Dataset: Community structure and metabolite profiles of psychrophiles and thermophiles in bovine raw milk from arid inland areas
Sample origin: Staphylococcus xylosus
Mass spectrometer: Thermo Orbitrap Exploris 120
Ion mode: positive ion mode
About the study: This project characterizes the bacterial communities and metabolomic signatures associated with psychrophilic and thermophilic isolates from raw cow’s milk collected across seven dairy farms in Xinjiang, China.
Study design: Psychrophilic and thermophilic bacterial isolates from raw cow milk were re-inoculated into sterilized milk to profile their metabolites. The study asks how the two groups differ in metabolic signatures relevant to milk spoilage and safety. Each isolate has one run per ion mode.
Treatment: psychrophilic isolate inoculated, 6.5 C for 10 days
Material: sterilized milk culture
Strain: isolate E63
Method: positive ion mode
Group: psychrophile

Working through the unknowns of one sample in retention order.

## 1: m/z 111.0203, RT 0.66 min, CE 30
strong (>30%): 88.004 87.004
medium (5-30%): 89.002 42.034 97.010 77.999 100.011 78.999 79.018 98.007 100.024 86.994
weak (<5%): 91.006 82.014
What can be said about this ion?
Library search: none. No formula scored well. The spectrum may be mixed.

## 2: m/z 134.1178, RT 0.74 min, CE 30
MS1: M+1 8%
strong (>30%): 134.118 [precursor]
medium (5-30%): 90.091 [C4H12NO+ (loss of C2H4O)]
weak (<5%): 72.081 [C4H10N+ (loss of C2H6O2)] 45.034 [C2H5O+ (loss of C4H11NO)]
What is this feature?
Ion C6H16NO2+, likely [M+H]+ of C6H15NO2; structure open. (p = 0.76).
Structure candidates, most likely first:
15% Ethyl diethanolamine, CCN(CCO)CCO as [M+H]+
4% bis(2-hydroxyethyl)-dimethylazanium, C[N+](C)(CCO)CCO as [M]+
81% other

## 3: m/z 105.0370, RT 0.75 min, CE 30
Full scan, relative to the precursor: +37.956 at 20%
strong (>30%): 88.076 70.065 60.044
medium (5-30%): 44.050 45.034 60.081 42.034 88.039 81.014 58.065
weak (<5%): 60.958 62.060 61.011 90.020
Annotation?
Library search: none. No formula scored well. By mass alone: 45.034 C2H5O+, 44.050 C2H6N+, 42.034 C2H4N+.

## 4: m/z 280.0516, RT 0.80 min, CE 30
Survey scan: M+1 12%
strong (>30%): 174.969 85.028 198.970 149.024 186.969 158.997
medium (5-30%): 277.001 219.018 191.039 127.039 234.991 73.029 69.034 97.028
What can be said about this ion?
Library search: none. No formula scored well. By mass alone: 73.029 C3H5O2+, 69.034 C4H5O+.

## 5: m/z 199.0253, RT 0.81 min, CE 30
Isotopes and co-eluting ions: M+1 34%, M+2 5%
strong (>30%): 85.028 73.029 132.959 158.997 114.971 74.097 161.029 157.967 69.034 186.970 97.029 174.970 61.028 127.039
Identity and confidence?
Likely multiply charged ion. Another ion of the same compound would help confirm this. (p = 0.90)

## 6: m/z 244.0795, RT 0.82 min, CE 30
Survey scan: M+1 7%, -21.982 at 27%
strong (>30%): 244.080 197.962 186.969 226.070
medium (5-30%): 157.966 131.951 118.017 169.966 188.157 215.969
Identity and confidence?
Composition C8H15NNaO6+; not identified further. Another ion of the same compound would help confirm this. Some main peaks are unassigned, so the spectrum may be mixed.

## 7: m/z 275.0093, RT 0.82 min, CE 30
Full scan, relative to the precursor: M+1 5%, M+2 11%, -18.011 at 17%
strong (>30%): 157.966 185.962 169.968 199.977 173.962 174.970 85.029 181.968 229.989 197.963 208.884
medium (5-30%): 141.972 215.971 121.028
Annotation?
Likely inorganic or metal-containing ion. (p = 0.65)

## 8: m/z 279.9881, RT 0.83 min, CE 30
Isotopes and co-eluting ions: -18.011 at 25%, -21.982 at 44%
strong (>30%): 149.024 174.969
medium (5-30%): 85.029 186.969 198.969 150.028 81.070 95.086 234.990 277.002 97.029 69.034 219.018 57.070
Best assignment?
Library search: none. No formula scored well. By mass alone: 69.034 C4H5O+, 57.070 C4H9+.

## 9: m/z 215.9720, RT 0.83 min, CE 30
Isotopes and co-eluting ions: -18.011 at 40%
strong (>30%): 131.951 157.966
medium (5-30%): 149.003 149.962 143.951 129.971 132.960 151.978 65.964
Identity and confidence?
Likely inorganic or metal-containing ion. (p = 0.65)

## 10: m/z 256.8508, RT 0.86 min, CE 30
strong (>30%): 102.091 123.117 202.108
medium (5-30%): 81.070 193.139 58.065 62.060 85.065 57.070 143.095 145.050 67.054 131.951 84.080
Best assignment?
Likely multiply charged ion. Another ion of the same compound would help confirm this. (p = 0.90)

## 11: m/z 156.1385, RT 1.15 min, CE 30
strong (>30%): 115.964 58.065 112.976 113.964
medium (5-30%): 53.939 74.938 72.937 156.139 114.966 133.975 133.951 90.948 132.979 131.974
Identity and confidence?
Composition C9H18NO+; not identified further. Some main peaks are unassigned, so the spectrum may be mixed. The spectrum may be mixed.

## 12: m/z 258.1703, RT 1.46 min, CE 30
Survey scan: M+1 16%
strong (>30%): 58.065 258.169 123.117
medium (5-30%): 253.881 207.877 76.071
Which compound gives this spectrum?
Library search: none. Formula candidates: C13H24NO4+ (61% of fragment height). If C13H24NO4+: peaks explained: 123.117 C9H15+, 58.065 C3H8N+.

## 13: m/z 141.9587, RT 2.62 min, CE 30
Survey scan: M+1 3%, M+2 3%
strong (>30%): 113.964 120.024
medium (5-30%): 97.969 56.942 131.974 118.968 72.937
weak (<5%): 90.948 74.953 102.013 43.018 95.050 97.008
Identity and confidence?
Likely inorganic or metal-containing ion. (p = 0.80)

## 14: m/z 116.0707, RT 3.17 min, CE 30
strong (>30%): 70.065 [C4H8N+ (loss of CH2O2)] 116.071 [precursor] 74.938
medium (5-30%): 92.948 85.957
Identity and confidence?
[M+H]+ of C5H9NO2; probably Proline, O=C(O)C1CCCN1 or a near isomer. Likely class: Carboxylic acids and derivatives. (p = 0.80) The spectrum may be mixed.
Structure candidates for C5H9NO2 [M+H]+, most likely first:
44% Proline, O=C(O)C1CCCN1
56% other

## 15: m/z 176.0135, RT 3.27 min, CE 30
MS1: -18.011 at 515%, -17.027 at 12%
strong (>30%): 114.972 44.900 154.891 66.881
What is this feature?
Likely inorganic or metal-containing ion. (p = 0.65)

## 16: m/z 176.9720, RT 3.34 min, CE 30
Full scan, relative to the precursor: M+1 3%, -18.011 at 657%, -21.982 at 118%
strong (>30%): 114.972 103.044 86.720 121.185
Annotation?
Likely inorganic or metal-containing ion. A better scan would help confirm this. (p = 0.78)

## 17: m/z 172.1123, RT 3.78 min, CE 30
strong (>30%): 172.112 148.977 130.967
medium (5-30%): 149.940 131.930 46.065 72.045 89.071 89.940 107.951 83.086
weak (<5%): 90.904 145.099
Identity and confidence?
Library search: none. No formula scored well. The spectrum may be mixed.

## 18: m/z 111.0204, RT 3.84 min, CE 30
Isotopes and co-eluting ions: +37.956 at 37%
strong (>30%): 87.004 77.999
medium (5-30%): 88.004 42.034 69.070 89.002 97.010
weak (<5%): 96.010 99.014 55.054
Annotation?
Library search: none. No formula scored well.

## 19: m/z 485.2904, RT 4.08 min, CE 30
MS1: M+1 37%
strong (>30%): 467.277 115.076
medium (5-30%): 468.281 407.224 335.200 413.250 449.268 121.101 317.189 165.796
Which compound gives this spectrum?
Ion formula probably C29H41O6+.

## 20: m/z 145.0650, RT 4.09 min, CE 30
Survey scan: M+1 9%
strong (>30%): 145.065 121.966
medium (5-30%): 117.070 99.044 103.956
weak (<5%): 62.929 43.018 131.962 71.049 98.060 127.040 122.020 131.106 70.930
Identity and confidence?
Ion formula probably C10H9O+. Another ion of the same compound would help confirm this.

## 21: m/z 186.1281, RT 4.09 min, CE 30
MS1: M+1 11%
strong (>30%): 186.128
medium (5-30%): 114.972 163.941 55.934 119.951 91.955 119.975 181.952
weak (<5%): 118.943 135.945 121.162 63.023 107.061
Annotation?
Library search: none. No formula scored well. By mass alone: 63.023 C5H3+.

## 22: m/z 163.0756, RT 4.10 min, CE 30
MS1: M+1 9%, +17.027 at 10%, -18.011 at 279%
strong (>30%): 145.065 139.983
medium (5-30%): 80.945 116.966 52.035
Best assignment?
Ion C10H11O2+, likely [M+H]+ of C10H10O2; structure open.

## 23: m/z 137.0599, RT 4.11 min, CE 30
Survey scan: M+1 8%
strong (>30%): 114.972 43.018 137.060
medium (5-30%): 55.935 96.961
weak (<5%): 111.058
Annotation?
Ion formula probably C8H9O2+.

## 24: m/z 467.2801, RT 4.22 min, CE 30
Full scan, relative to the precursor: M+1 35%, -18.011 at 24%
strong (>30%): 281.154 [C19H21O2+ (loss of C10H18O3)] 299.165 [C19H23O3+ (loss of C10H16O2)] 467.278 [precursor] 449.267
medium (5-30%): 282.157 97.065 [C6H9O+] 300.169 115.076 [C6H11O2+] 95.086 [C7H11+] 59.049 [C3H7O+] 431.258 [C29H35O3+ (loss of 2 H2O)] 263.144 [C19H19O+] 253.159 [C18H21O+] 89.060
Annotation?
Ion formula probably C29H39O5+. (p = 0.73)

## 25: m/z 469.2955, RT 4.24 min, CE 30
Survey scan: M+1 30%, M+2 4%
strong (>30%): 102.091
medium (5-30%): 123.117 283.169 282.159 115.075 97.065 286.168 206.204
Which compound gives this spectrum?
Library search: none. No formula scored well. By mass alone: 123.117 C9H15+, 115.075 C6H11O2+, 102.091 C5H12NO+, 97.065 C6H9O+.

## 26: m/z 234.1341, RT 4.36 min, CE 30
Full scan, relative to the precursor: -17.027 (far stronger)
strong (>30%): 86.096 [C5H12N+ (loss of C5H8O5)]
medium (5-30%): 186.187 77.059 [C3H9O2+ (loss of C7H11NO3)] 217.869 194.185 53.987
What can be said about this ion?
Ion formula probably C10H20NO5+. Likely class: Carboxylic acids and derivatives. (p = 0.87)

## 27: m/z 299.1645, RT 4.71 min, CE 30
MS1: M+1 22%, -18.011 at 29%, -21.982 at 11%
strong (>30%): 281.155 [C19H21O2+ (loss of H2O)] 299.165 [precursor]
medium (5-30%): 95.086 [C7H11+] 282.157 98.934 88.076 100.898 58.906 213.057 119.000
Best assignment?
Ion formula probably C19H23O3+. (p = 0.72).
Structure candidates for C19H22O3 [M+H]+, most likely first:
20% CC12C=CC(=O)C=C1C(=O)CC1C2CCC2(C)C(=O)CCC12
4% Deoxyneocryptotanshinone, CC(C)C1=C(O)c2ccc3c(c2C(=O)C1=O)CCCC3(C)C
76% other

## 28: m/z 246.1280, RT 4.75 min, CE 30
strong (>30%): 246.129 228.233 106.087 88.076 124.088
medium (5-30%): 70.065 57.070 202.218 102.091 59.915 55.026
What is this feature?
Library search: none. No formula scored well. By mass alone: 106.087 C4H12NO2+, 102.091 C5H12NO+, 88.076 C4H10NO+, 70.065 C4H8N+, 57.070 C4H9+. The spectrum may be mixed.

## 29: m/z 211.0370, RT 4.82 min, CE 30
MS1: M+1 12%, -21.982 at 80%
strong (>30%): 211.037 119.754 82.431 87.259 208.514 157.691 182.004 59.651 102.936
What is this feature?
Composition C11H8NaO3+; not identified further. Another ion of the same compound would help confirm this. Some main peaks are unassigned, so the spectrum may be mixed.
